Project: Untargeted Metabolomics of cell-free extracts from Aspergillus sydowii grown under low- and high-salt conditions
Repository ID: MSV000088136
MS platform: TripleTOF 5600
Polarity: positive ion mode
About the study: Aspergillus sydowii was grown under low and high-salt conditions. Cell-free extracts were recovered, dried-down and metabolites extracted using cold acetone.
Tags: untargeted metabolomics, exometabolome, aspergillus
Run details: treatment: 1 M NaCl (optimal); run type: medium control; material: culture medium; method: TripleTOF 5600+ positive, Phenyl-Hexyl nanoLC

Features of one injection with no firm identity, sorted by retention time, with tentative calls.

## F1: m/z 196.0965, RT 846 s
<10% at m/z 154.087 [C8H12NO2+ (C2H2O lost)],178.170,154.981,178.024,161.062,178.000,178.086,120.047,187.032,178.069.
>10% at m/z 136.075,196.097 [precursor],150.090 [C9H12NO+ (CH2O2 lost)],154.965,168.104,178.035.
Call: Best ion formula, uncertain: C10H14NO3+. Another ion of the same compound would help confirm this. (p = 0.77)

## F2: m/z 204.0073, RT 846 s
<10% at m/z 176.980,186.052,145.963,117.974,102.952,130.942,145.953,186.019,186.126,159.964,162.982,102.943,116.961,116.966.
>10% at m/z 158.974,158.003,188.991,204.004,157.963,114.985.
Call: Likely inorganic or metal-containing ion. This scan alone may not settle the call. (p = 0.78)

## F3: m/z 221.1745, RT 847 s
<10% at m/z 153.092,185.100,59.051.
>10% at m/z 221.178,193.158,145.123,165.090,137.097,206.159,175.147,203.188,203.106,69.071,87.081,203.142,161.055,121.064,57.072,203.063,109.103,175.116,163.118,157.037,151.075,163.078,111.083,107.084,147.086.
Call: Low-mass fragments fit 59.051 C3H7O+. No formula scored well. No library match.

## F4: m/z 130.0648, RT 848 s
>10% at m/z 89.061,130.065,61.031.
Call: Best ion formula, uncertain: C9H8N+. Much of the strong signal is not assigned to this ion.

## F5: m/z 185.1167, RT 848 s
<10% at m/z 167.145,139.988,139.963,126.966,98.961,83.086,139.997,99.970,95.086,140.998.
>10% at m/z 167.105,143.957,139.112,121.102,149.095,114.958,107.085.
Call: Losses from the precursor: H2O to 167.105, 2 H2O to 149.095, CH2O2 to 139.112, CH2O2 + H2O to 121.102. No formula scored well. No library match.

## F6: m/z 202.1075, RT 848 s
<10% at m/z 71.051 [C4H7O+],167.108,202.110 [precursor].
>10% at m/z 132.102 [C6H14NO2+ (C3H2O2 lost)],156.138,86.097 [C5H12N+],184.133.
Call: C9H16NO4+; most likely C9H15NO4 as [M+H]+. No structure assigned. Class: Carboxylic acids and derivatives. (p = 0.86)

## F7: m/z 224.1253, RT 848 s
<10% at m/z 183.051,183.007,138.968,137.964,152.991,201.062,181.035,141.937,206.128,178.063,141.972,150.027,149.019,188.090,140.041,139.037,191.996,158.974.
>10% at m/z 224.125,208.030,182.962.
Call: Composition C10H19NNaO3+; not identified further. Another ion of the same compound would help confirm this.

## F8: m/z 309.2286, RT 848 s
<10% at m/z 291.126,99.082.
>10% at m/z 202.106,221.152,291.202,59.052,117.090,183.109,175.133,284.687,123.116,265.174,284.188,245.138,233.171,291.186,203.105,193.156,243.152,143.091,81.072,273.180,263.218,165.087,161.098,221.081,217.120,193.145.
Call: Best ion formula, uncertain: C15H33O6+. This scan alone may not settle the call.

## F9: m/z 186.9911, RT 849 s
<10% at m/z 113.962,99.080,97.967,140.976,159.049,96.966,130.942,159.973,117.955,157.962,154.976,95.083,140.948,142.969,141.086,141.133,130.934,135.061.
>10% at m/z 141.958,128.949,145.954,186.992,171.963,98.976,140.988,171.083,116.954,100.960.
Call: Likely inorganic or metal-containing ion. (p = 0.80)

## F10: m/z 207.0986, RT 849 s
<10% at m/z 149.057 [C7H10NaO2+ (C3H6O lost)],189.090 [C10H14NaO2+ (H2O lost)],143.087,161.094 [C9H14NaO+ (CH2O2 lost)],189.160,179.070 [C8H12NaO3+ (C2H4 lost)],143.078,149.022 [C6H6NaO3+ (C4H10 lost)],161.063,73.066 [C4H9O+],166.084,145.029,137.089,133.099,128.060,189.048,151.076 [C9H11O2+ (CH5NaO lost)],149.042,133.059,189.104,189.170,160.075,147.115,135.117,123.086,119.107 [C6H15O2+ (C4HNaO lost)],113.062.
>10% at m/z 207.100 [precursor].
Call: C10H16NaO3+; most likely C10H16O3 as [M+Na]+. No structure assigned. Another ion of the same compound would help confirm this. (p = 0.81)

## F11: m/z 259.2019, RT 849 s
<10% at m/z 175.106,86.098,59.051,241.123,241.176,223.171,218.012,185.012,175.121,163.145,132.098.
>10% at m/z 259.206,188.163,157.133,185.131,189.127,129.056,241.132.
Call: Low-mass fragments fit 59.051 C3H7O+. Formula candidates: C13H27N2O3+ (54% of fragment height). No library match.

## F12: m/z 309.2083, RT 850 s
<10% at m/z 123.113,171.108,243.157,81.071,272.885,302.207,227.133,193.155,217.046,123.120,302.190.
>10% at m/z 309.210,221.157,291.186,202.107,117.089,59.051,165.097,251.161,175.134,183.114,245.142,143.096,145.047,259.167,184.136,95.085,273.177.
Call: Low-mass fragments fit 81.071 C6H9+. No formula scored well. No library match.

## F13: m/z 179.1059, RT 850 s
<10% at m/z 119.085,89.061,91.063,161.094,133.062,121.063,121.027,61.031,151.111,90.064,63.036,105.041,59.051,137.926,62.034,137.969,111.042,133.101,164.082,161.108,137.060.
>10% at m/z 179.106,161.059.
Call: C11H15O2+; most likely C11H14O2 as [M+H]+. No structure assigned.

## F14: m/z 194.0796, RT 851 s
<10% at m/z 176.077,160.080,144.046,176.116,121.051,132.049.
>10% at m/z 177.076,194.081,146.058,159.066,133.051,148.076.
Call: Composition C10H12NO3+; not identified further. This scan alone may not settle the call. Much of the strong signal is not assigned to this ion.

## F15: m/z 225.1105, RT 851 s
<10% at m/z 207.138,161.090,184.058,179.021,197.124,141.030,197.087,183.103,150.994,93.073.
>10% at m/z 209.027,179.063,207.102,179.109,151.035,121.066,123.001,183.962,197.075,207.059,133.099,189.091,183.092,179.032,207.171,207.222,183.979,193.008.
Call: Best ion formula, uncertain: C12H17O4+. This scan alone may not settle the call.

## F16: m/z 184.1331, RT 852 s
<10% at m/z 142.958,138.966,167.207,83.085 [C6H11+],156.048,156.104 [C8H14NO2+ (C2H4 lost)],142.933,125.972,166.092,156.083,142.944,69.074,156.061,141.926.
>10% at m/z 156.140 [C9H18NO+ (CO lost)],86.097 [C5H12N+ (C5H6O2 lost)],167.180,184.132 [precursor],111.120,143.000,97.103 [C7H13+ (C3H5NO2 lost)],141.955,106.041,57.072.
Call: C10H18NO2+; most likely C10H17NO2 as [M+H]+. No structure assigned. This scan alone may not settle the call. (p = 0.80).
Structure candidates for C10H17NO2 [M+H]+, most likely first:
  Methyprylon, CCC1(CC)C(=O)NCC(C)C1=O: 0.24
  1-butylazepane-2,5-dione, CCCCN1CCC(=O)CCC1=O: 0.06
  none of these: 0.70

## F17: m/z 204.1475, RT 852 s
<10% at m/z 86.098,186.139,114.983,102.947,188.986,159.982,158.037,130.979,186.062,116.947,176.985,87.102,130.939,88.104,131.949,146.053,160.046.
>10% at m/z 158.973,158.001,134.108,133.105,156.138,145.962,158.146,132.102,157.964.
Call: Best ion formula, uncertain: C10H20NO3+. What was isolated is the M+2 isotope of that ion.

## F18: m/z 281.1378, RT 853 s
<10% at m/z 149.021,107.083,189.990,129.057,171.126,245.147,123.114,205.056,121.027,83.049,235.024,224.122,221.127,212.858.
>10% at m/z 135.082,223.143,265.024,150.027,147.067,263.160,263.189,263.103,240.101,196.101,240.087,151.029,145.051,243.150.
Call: Best ion formula, uncertain: C15H21O5+. This scan alone may not settle the call.

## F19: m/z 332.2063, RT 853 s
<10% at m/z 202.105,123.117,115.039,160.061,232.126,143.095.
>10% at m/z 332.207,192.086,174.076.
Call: Formula candidates: C16H30NO6+ (88% of fragment height). Under C16H30NO6+: peaks explained: 202.105 C9H16NO4+, 192.086 C7H14NO5+, 174.076 C7H12NO4+, 160.061 C6H10NO4+, 123.117 C9H15+, 115.039 C5H7O3+. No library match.
